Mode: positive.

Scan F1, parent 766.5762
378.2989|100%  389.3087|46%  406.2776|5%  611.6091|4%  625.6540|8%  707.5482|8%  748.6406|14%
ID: Best ion formula, uncertain: C44H81NO7P+. A better scan would help confirm this. Elutes at 59.4 min.

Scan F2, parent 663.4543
439.2037|14%[C26H32O4P+]  495.2662|100%[C30H40O4P+]  551.3295|72%[C34H48O4P+]  607.3921|21%[C38H56O4P+ (C4H8 lost)]
ID: [M+H]+ of C42H63O4P, probably Tris(2,4-di-tert-butylphenyl)phosphate, CC(C)(C)c1ccc(OP(=O)(Oc2ccc(C(C)(C)C)cc2C(C)(C)C)Oc2ccc(C(C)(C)C)cc2C(C)(C)C)c(C(C)(C)C)c1. Elutes at 59.6 min.
Possible structures for C42H63O4P [M+H]+ (probability): Tris(2,4-di-tert-butylphenyl)phosphate, CC(C)(C)c1ccc(OP(=O)(Oc2ccc(C(C)(C)C)cc2C(C)(C)C)Oc2ccc(C(C)(C)C)cc2C(C)(C)C)c(C(C)(C)C)c1: 0.80; tris(3,5-ditert-butylphenyl) phosphate, CC(C)(C)c1cc(OP(=O)(Oc2cc(C(C)(C)C)cc(C(C)(C)C)c2)Oc2cc(C(C)(C)C)cc(C(C)(C)C)c2)cc(C(C)(C)C)c1: 0.04; other: 0.16

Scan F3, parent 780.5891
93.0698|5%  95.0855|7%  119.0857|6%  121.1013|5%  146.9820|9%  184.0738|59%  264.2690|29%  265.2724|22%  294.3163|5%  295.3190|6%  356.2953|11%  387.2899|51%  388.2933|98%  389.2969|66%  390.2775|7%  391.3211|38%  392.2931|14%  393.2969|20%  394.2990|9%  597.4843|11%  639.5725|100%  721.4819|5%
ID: Neutral losses: C2H8NO4P to 639.5725. Low-mass fragments fit 119.0857 C9H11+, 95.0855 C7H11+. Formula: undetermined. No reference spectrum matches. Elutes at 59.9 min.

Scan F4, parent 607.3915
383.1416|6%[C22H24O4P+]  439.2042|38%[C26H32O4P+]  495.2667|100%[C30H40O4P+]  551.3303|19%[C34H48O4P+ (C4H8 lost)]
ID: Ion C38H56O4P+, likely [M+H]+ of C38H55O4P; structure open. Class: Organic phosphoric acids and derivatives. Elutes at 58.6 min.
Possible structures for C38H55O4P [M+H]+ (probability): CC(C)(C)c1ccc(OP(=O)(Oc2ccc(C(C)(C)C)cc2C(C)(C)C)Oc2ccc(C(C)(C)C)cc2C(C)(C)C)cc1 (in silico): 0.16; (2-tert-butylphenyl) bis(2,4-ditert-butylphenyl) phosphate, CC(C)(C)c1ccc(OP(=O)(Oc2ccccc2C(C)(C)C)Oc2ccc(C(C)(C)C)cc2C(C)(C)C)c(C(C)(C)C)c1: 0.04; other: 0.80

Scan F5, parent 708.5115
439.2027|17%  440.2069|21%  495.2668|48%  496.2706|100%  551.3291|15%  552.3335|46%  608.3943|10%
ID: Ranked ion formulas (unconfirmed): C46H66N3O3+, score 0.11. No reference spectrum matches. Elutes at 58.8 min.

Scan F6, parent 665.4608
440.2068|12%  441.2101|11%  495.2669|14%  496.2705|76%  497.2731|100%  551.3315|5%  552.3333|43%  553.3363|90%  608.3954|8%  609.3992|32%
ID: Best ion formula, uncertain: C42H64O4P+. What was isolated is the M+2 isotope of that ion. Elutes at 58.5 min.

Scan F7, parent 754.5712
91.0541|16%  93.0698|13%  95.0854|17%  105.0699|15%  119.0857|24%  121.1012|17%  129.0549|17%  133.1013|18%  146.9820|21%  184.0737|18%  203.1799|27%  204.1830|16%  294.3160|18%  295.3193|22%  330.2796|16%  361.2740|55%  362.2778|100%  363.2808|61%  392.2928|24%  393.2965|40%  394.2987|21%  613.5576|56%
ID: Low-mass fragments fit 133.1013 C10H13+, 129.0549 C6H9O3+, 121.1012 C9H13+, 119.0857 C9H11+, 105.0699 C8H9+, 95.0854 C7H11+, 93.0698 C7H9+, 91.0541 C7H7+. Ranked ion formulas (unconfirmed): C41H82NNaO7P+, score 0.26. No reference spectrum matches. Elutes at 59.1 min.

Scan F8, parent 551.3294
383.1420|18%[C22H24O4P+]  439.2046|66%[C26H32O4P+]  440.2082|10%  495.2673|100%[C30H40O4P+ (C4H8 lost)]  496.2706|18%  551.3312|5%[C34H48O4P+ precursor]
ID: Ion C34H48O4P+, likely [M+H]+ of C34H47O4P; structure open. Elutes at 58.6 min.
Possible structures for C34H47O4P [M+H]+ (probability): bis(2,4-ditert-butylphenyl) phenyl phosphate, CC(C)(C)c1ccc(OP(=O)(Oc2ccccc2)Oc2ccc(C(C)(C)C)cc2C(C)(C)C)c(C(C)(C)C)c1: 0.19; CC(C)(C)c1ccc(OP(=O)(Oc2ccc(C(C)(C)C)cc2)Oc2ccc(C(C)(C)C)cc2C(C)(C)C)cc1 (in silico): 0.03; other: 0.78

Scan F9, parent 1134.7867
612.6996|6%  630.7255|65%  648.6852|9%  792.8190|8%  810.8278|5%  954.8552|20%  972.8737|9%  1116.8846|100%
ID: Best ion formula, uncertain: C60H112NO18+. A better scan would help confirm this. Some main peaks are unassigned, so the spectrum may be mixed. Elutes at 58.8 min.

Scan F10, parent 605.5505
135.0179|7%  137.0634|5%  149.0979|6%  151.0940|8%  163.1069|4%  165.0872|5%  247.2492|22%  249.2398|8%  265.2542|100%[C18H33O+]  267.2820|35%  321.3300|17%  323.3867|5%  531.6390|18%  549.7114|4%  587.7021|6%
ID: Best ion formula, uncertain: C39H73O4+. Elutes at 59.4 min.

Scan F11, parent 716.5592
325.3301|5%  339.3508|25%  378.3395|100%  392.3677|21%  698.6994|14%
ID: Ion formula C40H79NO7P+; adduct and structure open. A better scan would help confirm this. Elutes at 59.9 min.

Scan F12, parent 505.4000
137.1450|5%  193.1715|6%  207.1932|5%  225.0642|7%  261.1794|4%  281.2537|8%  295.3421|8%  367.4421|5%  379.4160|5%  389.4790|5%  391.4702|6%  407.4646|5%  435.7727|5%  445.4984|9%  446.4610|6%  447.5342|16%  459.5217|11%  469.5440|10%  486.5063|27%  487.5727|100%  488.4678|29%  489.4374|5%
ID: Best ion formula, uncertain: C30H53N2O4+. A better scan would help confirm this. Some main peaks are unassigned, so the spectrum may be mixed. Elutes at 59.5 min.

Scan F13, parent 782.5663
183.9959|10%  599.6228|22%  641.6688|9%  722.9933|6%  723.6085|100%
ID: Ion formula C42H82NNaO8P+; adduct and structure open. A better scan would help confirm this. Some main peaks are unassigned, so the spectrum may be mixed. Elutes at 58.9 min.

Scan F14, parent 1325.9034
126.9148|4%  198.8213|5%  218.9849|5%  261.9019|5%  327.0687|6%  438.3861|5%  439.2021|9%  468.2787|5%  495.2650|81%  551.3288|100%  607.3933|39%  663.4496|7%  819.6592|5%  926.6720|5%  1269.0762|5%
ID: Ion formula C84H127O8P2+; adduct and structure open. Another ion of the same compound would help confirm this. Some main peaks are unassigned, so the spectrum may be mixed. Elutes at 58.6 min.

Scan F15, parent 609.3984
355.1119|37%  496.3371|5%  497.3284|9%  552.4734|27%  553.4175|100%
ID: Best ion formula, uncertain: C38H56O4P+. What was isolated is the M+2 isotope of that ion. Elutes at 58.7 min.

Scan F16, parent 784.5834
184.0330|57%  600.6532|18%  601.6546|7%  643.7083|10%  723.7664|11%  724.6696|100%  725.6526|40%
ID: Best ion formula, uncertain: C44H83NO8P+. A better scan would help confirm this. Some main peaks are unassigned, so the spectrum may be mixed. Elutes at 59.3 min.

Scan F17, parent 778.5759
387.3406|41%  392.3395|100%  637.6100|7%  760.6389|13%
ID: Ion formula C45H81NO7P+; adduct and structure open. A better scan would help confirm this. Elutes at 59.1 min.

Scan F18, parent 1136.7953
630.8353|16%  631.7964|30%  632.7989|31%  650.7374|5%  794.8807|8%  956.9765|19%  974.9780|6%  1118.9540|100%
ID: Best ion formula, uncertain: C60H112NO18+. What was isolated is the M+2 isotope of that ion. Elutes at 58.9 min.

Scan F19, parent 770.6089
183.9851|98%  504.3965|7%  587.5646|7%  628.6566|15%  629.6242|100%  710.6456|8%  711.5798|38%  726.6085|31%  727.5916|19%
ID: Best ion formula, uncertain: C44H85NO7P+. A better scan would help confirm this. Some main peaks are unassigned, so the spectrum may be mixed. Elutes at 60.2 min.

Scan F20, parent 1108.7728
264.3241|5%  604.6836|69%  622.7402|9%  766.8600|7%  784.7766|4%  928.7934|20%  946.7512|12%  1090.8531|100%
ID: Best ion formula, uncertain: C58H110NO18+. A better scan would help confirm this. Some main peaks are unassigned, so the spectrum may be mixed. Elutes at 58.9 min.

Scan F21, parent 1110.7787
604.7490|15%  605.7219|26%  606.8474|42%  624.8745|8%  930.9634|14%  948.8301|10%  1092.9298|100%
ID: Best ion formula, uncertain: C58H110NO18+. What was isolated is the M+2 isotope of that ion. Elutes at 59.0 min.

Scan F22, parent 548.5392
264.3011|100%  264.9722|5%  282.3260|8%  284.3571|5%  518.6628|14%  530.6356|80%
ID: Ion formula C36H70NO2+; adduct and structure open. A better scan would help confirm this. Some main peaks are unassigned, so the spectrum may be mixed. Elutes at 58.7 min.

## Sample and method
Sample origin: Homo sapiens
Instrument: LTQ Orbitrap Velos
Study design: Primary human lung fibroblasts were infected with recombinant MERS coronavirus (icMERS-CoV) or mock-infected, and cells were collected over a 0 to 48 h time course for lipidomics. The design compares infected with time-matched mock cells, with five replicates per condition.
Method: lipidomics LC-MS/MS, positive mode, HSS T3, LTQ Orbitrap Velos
Treatment: mock infection (no virus)
Material: primary lung fibroblasts
Time: 12 h
Dataset: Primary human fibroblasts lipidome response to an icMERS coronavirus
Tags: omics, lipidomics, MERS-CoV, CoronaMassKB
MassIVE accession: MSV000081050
